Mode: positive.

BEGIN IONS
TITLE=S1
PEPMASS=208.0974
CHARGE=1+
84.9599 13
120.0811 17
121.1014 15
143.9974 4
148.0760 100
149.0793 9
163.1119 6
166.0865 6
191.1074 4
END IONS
Likely formula C11H13NO3 ([M+H]+, ion C11H14NO3+). Elutes at 165 s.
Peak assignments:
120.0811: C8H10N+ (C3H4O3 lost)
121.1014: C9H13+ (C2HNO3 lost)
148.0760: C9H10NO+ (C2H4O2 lost)
166.0865: C9H12NO2+ (C2H2O lost)

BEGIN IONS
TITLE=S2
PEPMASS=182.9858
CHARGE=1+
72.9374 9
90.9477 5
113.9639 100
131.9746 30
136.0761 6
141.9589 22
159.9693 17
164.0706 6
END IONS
Likely inorganic or metal-containing ion. Elutes at 166 s.

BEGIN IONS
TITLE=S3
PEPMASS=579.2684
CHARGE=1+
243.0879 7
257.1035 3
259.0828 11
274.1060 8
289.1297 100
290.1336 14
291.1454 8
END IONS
Best ion formula, uncertain: C28H35N8O6+. Elutes at 166 s.
Possible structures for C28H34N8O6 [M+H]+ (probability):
0.34 COc1cc(C(c2cnc(N)nc2N)C(c2cc(OC)c(OC)c(OC)c2)c2cnc(N)nc2N)cc(OC)c1OC
0.66 not listed
Peak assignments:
243.0879: C12H11N4O2+
259.0828: C12H11N4O3+
274.1060: C11H12N7O2+
289.1297: C14H17N4O3+
291.1454: C14H19N4O3+

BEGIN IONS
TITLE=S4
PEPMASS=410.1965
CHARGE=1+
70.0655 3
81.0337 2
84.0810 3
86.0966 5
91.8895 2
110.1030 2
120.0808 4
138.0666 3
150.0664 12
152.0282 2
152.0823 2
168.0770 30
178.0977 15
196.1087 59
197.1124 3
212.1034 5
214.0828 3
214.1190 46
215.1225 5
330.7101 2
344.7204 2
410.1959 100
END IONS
Fragments with one fitting formula: 168.0770 C7H10N3O2+, 138.0666 C6H8N3O+, 120.0808 C8H10N+, 86.0966 C5H12N+, 70.0655 C4H8N+. Elutes at 166 s.

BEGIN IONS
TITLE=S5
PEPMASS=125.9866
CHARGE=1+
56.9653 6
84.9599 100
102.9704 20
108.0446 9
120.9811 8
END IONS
Likely calcium adduct ion: CaC3H4NO2+. Elutes at 167 s.

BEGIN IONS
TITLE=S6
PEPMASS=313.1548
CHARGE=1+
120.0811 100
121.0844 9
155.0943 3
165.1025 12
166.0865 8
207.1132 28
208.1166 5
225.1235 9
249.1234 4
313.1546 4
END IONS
[M+H]+ of C18H20N2O3; probably Phe-Phe, NC(Cc1ccccc1)C(=O)NC(Cc1ccccc1)C(=O)O or a near isomer. Likely class: Carboxylic acids and derivatives. Elutes at 167 s.
Possible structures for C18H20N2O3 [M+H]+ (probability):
0.90 Phe-Phe, NC(Cc1ccccc1)C(=O)NC(Cc1ccccc1)C(=O)O
0.10 not listed
Peak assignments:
120.0811: C8H10N+ (C10H11NO3 lost)
165.1025: C9H13N2O+ (C9H8O2 lost)
166.0865: C9H12NO2+ (C9H9NO lost)
207.1132: C11H15N2O2+ (C7H6O lost)
225.1235: C11H17N2O3+ (C7H4 lost)
249.1234: C13H17N2O3+ (C5H4 lost)
313.1546: C18H21N2O3+ precursor

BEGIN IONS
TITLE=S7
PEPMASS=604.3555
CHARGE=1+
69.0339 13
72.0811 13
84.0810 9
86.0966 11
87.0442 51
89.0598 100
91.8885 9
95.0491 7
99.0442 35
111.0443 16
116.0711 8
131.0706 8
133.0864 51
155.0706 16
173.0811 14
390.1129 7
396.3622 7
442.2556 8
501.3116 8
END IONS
Likely formula C26H50O14 ([M+NH4]+, ion C26H54NO14+). Elutes at 168 s.
Possible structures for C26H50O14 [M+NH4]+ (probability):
0.11 OCCOCCOCCOCCOCCOC1COC2C(OCCOCCOCCOCCOCCO)COC12 (in silico)
0.04 OCCOCCOCCOCCOCCOCCOC1COC2C(OCCOCCOCCOCCO)COC12 (in silico)
0.85 not listed
Peak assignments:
69.0339: C4H5O+
87.0442: C4H7O2+
89.0598: C4H9O2+
95.0491: C6H7O+
99.0442: C5H7O2+
111.0443: C6H7O2+
131.0706: C6H11O3+
133.0864: C6H13O3+
155.0706: C8H11O3+
173.0811: C8H13O4+

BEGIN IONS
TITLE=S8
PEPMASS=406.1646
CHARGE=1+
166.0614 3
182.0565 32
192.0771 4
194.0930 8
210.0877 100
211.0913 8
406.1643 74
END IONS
Best ion formula, uncertain: C19H25ClN5O3+. Elutes at 169 s.
Peak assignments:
182.0565: C7H8N3O3+
194.0930: C9H12N3O2+
210.0877: C9H12N3O3+ (C10H13ClN2 lost)
406.1643: C19H25ClN5O3+ precursor

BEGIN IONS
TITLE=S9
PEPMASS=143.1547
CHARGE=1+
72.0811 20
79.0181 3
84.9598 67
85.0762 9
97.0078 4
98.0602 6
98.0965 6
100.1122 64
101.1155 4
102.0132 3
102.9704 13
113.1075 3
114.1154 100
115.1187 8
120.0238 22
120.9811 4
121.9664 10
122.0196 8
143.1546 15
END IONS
Likely formula C8H18N2 ([M+H]+, ion C8H19N2+). Elutes at 170 s.
Peak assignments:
72.0811: C4H10N+ (C4H9N lost)
85.0762: C4H9N2+ (C4H10 lost)
98.0965: C6H12N+ (C2H7N lost)
100.1122: C6H14N+ (C2H5N lost)
143.1546: C8H19N2+ precursor

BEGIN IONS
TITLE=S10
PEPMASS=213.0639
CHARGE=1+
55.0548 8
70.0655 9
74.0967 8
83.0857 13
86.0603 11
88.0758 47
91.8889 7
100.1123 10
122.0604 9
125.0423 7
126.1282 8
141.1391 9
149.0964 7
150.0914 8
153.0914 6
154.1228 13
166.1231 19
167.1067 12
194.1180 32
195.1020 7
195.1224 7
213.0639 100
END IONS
Fragments with one fitting formula: 122.0604 C7H8NO+, 88.0758 C4H10NO+, 86.0603 C4H8NO+, 74.0967 C4H12N+, 70.0655 C4H8N+, 55.0548 C4H7+. Elutes at 171 s.

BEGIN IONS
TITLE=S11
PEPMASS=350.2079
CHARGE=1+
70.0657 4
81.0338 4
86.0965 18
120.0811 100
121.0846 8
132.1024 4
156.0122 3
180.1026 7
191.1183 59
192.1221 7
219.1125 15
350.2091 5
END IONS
Tentatively Ala-Phe-Ile, CCC(C)C(NC(=O)C(Cc1ccccc1)NC(=O)C(C)N)C(=O)O or a related isomer (C18H27N3O4, [M+H]+). Elutes at 171 s.
Possible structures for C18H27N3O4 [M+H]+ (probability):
0.16 Ala-Phe-Leu, CC(C)CC(NC(=O)C(Cc1ccccc1)NC(=O)C(C)N)C(=O)O
0.12 Ala-Phe-Ile, CCC(C)C(NC(=O)C(Cc1ccccc1)NC(=O)C(C)N)C(=O)O
0.72 not listed
Peak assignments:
86.0965: C5H12N+
120.0811: C8H10N+
132.1024: C6H14NO2+
180.1026: C10H14NO2+ (C8H14N2O2 lost)
191.1183: C11H15N2O+ (C7H13NO3 lost)
219.1125: C12H15N2O2+ (C6H13NO2 lost)
350.2091: C18H28N3O4+ precursor

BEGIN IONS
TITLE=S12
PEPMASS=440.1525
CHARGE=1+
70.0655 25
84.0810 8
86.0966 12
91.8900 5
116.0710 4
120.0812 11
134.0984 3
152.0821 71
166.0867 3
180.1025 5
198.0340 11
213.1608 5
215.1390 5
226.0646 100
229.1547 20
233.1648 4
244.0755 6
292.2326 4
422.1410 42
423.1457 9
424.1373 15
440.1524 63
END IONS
Fragments with one fitting formula: 152.0821 C7H10N3O+, 120.0812 C8H10N+, 86.0966 C5H12N+, 84.0810 C5H10N+, 70.0655 C4H8N+. Tentative formulas, best first: C16H30N3O7S2+ 0.13. Elutes at 172 s.

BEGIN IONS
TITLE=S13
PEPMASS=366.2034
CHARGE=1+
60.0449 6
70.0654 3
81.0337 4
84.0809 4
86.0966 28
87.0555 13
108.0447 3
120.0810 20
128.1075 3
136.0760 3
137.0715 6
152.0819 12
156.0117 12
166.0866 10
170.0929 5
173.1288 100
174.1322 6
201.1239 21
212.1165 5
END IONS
Tentatively Ser-Leu-Phe, CC(C)CC(NC(=O)C(N)CO)C(=O)NC(Cc1ccccc1)C(=O)O or a related isomer (C18H27N3O5, [M+H]+). Elutes at 172 s.
Possible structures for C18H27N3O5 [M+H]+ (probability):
0.26 Ser-Leu-Phe, CC(C)CC(NC(=O)C(N)CO)C(=O)NC(Cc1ccccc1)C(=O)O
0.07 Ser-Ile-Phe, CCC(C)C(NC(=O)C(N)CO)C(=O)NC(Cc1ccccc1)C(=O)O
0.67 not listed
Peak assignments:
60.0449: C2H6NO+
81.0337: C5H5O+
86.0966: C5H12N+
87.0555: C3H7N2O+
120.0810: C8H10N+
137.0715: C7H9N2O+
152.0819: C7H10N3O+
166.0866: C9H12NO2+
170.0929: C7H12N3O2+ (C11H16O3 lost)
173.1288: C8H17N2O2+ (C10H11NO3 lost)
201.1239: C9H17N2O3+ (C9H11NO2 lost)

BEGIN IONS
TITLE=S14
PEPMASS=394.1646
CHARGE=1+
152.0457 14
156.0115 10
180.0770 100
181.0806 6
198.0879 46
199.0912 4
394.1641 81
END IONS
Fragments with one fitting formula: 152.0457 C6H6N3O2+. Tentative formulas, best first: C15H28N3O7S+ 0.40. Elutes at 174 s.

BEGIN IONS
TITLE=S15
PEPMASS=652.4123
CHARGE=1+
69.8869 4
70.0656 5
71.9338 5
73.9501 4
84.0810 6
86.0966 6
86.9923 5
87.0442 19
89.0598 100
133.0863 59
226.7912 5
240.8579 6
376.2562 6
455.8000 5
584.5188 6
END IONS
Likely HO-PEG14-OH, OCCOCCOCCOCCOCCOCCOCCOCCOCCOCCOCCOCCOCCOCCO (C28H58O15, [M+NH4]+). Elutes at 175 s.
Possible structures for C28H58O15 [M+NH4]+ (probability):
0.82 HO-PEG14-OH, OCCOCCOCCOCCOCCOCCOCCOCCOCCOCCOCCOCCOCCOCCO
0.18 not listed
Peak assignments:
87.0442: C4H7O2+
89.0598: C4H9O2+ (*CCOCCO)
133.0863: C6H13O3+ (*CCOCCOCCO)

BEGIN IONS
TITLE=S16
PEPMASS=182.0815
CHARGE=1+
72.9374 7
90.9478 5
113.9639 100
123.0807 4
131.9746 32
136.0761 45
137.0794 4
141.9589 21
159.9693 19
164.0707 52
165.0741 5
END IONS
Best ion formula, uncertain: C9H12NO3+. Some main peaks are unassigned, so the spectrum may be mixed. Elutes at 178 s.

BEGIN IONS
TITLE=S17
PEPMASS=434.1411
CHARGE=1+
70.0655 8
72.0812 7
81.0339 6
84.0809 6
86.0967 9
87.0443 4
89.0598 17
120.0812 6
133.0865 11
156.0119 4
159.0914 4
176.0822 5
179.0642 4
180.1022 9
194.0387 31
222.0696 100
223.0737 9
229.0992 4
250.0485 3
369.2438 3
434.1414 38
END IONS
Best ion formula, uncertain: C19H25NNaO9+. Another ion of the same compound would help confirm this. Elutes at 180 s.

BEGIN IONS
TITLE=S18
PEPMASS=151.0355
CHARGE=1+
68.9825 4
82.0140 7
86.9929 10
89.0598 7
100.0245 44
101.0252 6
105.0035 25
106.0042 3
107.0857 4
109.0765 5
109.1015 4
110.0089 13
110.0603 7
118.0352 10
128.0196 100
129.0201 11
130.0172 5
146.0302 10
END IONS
Likely magnesium adduct ion: MgC5H7N2O2+. Elutes at 182 s.

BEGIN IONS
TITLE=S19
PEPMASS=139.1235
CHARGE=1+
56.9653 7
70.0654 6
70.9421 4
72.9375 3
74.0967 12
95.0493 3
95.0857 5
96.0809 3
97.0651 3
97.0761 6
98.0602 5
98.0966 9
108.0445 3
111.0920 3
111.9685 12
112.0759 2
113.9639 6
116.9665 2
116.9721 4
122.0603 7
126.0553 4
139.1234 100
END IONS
Best ion formula, uncertain: C8H15N2+. A better scan would help confirm this. Elutes at 183 s.

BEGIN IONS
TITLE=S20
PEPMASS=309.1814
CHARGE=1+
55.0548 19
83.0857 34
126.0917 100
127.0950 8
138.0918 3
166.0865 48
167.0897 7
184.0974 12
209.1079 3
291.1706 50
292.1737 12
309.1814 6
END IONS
Best ion formula, uncertain: C16H25N2O4+. A better scan would help confirm this. Elutes at 184 s.
Peak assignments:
55.0548: C4H7+
83.0857: C6H11+
126.0917: C7H12NO+ (C9H13NO3 lost)
166.0865: C9H12NO2+ (C7H13NO2 lost)
184.0974: C9H14NO3+ (C7H11NO lost)
291.1706: C16H23N2O3+ (H2O lost)
309.1814: C16H25N2O4+ precursor

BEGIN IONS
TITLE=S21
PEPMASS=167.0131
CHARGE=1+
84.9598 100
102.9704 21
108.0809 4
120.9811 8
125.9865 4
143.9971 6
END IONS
Likely inorganic or metal-containing ion. Elutes at 186 s.

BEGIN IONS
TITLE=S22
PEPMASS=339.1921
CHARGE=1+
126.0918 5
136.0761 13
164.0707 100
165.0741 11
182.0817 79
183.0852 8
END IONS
Best ion formula, uncertain: C17H27N2O5+. Another ion of the same compound would help confirm this. Elutes at 186 s.
Peak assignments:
126.0918: C7H12NO+
136.0761: C8H10NO+
164.0707: C9H10NO2+ (C8H17NO3 lost)
182.0817: C9H12NO3+ (C8H15NO2 lost)

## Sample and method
Species: Homo sapiens
Acquired on: Q Exactive
Preparation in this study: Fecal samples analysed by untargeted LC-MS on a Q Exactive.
Clinical group: inflammatory bowel disease
Material: feces
Title: IBD Stool Samples Metabolomics
